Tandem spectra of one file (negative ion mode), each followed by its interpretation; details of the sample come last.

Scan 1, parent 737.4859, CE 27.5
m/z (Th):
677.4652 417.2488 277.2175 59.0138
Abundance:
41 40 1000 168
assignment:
[C39H65O9- loss of C2H4O2] [C21H37O8-] [C18H29O2-] [C2H3O2-]
Result: Tentative composition C41H69O11-. (p = 0.51).

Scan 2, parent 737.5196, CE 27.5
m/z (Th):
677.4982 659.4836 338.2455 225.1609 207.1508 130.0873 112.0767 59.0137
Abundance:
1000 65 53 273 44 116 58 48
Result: Precursor loses C2H4O2 to 677.4982. Small ions: 130.0873 C6H12NO2-, 112.0767 C6H10NO-.

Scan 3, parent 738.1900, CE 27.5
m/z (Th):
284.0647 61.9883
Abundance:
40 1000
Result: Tentative composition C37H33ClN7O6S-. (p = 0.60).

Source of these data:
Organism listed for the study: Coptis chinensis
Mass spectrometer: Q Exactive
Project: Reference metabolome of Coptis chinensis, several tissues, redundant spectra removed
